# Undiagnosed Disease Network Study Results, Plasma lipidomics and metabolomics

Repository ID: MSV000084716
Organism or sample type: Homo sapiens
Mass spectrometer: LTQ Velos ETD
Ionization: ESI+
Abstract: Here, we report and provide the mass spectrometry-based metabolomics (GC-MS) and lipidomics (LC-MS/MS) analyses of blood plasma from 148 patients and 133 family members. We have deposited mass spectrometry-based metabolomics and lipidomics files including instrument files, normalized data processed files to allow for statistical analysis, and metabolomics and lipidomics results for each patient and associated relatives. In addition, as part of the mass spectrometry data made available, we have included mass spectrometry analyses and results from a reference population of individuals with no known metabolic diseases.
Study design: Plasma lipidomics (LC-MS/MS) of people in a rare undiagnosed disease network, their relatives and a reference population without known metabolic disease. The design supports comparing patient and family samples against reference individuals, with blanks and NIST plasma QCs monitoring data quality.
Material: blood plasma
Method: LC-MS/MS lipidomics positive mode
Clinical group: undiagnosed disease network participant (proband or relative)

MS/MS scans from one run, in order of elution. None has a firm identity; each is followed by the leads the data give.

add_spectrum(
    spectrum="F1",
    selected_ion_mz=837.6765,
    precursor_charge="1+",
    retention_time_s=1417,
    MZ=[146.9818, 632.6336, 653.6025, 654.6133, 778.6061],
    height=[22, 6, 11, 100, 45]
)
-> Likely the lipid SM 42:1;O2 (C47H95N2O6P, [M+Na]+).
Fragment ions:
- 146.9818 C2H5NaO4P+
- 654.6133 C42H81NNaO2+
- 778.6061 C44H86NNaO6P+ (loss of C3H9N)

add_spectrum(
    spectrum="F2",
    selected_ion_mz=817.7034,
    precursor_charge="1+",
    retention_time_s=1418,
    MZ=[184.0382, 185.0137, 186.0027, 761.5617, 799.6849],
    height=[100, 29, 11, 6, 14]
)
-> Ion formula probably C47H96N2O6P+. What was isolated is the M+2 isotope of that ion.

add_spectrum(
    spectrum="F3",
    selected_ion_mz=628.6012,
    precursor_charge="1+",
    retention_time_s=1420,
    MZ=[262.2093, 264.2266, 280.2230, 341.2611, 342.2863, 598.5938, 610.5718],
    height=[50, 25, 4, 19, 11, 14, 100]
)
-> Ion formula C42H78NO2+; adduct and structure open. A better scan would help confirm this.

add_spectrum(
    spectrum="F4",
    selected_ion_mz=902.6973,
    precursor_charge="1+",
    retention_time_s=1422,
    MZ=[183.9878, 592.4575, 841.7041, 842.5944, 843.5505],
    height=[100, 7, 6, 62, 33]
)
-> Ion formula probably C54H97NO7P+. A better scan would help confirm this.

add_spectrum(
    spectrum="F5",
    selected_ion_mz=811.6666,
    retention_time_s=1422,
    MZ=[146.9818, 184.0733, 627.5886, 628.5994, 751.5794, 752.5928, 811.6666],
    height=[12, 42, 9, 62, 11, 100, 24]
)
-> Likely the lipid SM 40:0;O2 (C45H93N2O6P, [M+Na]+).
Fragment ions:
- 146.9818 C2H5NaO4P+
- 752.5928 C42H84NNaO6P+ (loss of C3H9N)
- 811.6666 C45H93N2NaO6P+ precursor

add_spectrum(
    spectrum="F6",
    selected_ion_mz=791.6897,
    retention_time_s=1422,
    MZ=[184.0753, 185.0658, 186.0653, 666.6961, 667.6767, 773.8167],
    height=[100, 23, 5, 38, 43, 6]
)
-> Tentatively the lipid SM 40:0;O2 (C45H93N2O6P, [M+H]+). What was isolated is the M+2 isotope of that ion.

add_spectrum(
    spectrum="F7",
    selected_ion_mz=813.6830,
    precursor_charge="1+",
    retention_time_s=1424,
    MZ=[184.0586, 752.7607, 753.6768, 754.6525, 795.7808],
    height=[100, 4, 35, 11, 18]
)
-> Ion formula probably C47H94N2O6P+. A better scan would help confirm this.

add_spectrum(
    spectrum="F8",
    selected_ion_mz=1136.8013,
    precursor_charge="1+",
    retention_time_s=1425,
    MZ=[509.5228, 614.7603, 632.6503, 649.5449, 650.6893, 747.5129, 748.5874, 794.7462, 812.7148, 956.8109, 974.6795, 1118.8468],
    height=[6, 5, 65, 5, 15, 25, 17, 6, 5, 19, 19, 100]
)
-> Ion formula probably C60H114NO18+. A better scan would help confirm this.

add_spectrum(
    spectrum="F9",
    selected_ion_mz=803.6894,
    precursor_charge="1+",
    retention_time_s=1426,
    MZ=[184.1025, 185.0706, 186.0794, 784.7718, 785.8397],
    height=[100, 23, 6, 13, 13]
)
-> Ion formula probably C46H94N2O6P+. What was isolated is the M+2 isotope of that ion.

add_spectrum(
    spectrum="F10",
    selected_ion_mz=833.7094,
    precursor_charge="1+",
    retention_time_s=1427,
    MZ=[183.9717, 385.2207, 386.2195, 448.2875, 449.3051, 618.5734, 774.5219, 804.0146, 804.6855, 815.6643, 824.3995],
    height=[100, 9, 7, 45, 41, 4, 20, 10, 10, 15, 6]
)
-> Ion formula probably C47H98N2O7P+. A better scan would help confirm this.

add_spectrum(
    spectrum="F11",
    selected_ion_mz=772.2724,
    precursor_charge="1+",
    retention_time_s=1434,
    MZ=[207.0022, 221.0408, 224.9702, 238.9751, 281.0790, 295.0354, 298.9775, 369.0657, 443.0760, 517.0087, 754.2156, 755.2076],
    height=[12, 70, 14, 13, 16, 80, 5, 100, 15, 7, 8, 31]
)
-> Likely siloxane background ion. A better scan would help confirm this.

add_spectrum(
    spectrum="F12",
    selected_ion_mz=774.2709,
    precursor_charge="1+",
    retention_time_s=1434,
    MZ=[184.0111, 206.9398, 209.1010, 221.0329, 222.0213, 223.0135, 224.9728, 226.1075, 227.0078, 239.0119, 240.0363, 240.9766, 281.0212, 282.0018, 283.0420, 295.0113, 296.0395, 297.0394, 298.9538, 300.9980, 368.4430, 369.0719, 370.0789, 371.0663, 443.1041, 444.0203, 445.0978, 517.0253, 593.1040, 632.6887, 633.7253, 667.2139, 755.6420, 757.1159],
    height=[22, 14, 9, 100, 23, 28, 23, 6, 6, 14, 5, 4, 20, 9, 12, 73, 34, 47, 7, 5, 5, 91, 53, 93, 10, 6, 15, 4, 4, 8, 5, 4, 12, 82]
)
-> Likely siloxane background ion. A better scan would help confirm this.

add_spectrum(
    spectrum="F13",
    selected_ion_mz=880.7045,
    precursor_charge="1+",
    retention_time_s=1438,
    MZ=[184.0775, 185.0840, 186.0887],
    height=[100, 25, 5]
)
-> Ion formula probably C52H97NO7P+. What was isolated is the M+2 isotope of that ion.

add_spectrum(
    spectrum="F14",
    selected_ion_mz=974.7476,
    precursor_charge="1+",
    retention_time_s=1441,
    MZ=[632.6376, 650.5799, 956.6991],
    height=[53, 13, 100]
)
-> Ion formula probably C54H104NO13+. Much of the strong signal is not assigned to this ion.

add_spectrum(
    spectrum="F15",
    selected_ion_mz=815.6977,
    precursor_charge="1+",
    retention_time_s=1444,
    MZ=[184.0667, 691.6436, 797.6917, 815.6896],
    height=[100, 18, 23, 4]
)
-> Ion formula probably C47H96N2O6P+. Much of the strong signal is not assigned to this ion.

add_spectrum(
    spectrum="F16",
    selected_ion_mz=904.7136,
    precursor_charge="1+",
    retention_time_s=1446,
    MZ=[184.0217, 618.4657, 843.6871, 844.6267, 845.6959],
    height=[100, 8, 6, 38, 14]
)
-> Ion formula probably C54H99NO7P+. A better scan would help confirm this. Much of the strong signal is not assigned to this ion.
